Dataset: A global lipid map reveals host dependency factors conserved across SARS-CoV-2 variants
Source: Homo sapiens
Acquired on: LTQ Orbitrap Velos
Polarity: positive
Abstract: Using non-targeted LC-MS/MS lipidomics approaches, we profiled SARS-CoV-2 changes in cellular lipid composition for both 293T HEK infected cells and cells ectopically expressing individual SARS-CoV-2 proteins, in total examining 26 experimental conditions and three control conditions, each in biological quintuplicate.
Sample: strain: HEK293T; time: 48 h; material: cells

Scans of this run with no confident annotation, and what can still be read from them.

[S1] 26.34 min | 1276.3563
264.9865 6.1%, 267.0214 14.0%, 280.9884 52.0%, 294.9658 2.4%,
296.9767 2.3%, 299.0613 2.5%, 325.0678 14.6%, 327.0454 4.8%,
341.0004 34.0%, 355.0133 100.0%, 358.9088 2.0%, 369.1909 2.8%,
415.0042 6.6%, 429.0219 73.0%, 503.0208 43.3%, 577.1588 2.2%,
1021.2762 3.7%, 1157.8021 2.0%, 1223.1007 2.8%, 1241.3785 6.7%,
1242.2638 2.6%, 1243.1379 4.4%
Reads as siloxane background ion. This scan alone may not settle the call. Confidence 0.93.

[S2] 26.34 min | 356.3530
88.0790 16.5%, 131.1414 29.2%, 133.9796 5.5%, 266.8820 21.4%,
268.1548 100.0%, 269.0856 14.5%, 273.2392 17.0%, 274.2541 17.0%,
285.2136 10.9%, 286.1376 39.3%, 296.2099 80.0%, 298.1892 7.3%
Ion formula C22H46NO2+; adduct and structure open. Some main peaks are unassigned, so the spectrum may be mixed.

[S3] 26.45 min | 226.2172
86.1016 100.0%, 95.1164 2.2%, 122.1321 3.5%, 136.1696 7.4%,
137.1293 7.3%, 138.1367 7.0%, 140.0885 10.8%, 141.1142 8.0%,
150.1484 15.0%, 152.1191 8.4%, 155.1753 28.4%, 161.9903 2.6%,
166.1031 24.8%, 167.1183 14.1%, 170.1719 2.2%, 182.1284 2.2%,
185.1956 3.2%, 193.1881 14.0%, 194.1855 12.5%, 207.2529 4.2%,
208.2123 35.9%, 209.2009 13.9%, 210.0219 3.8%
Best ion formula, uncertain: C14H28NO+. This scan alone may not settle the call. Some main peaks are unassigned, so the spectrum may be mixed.
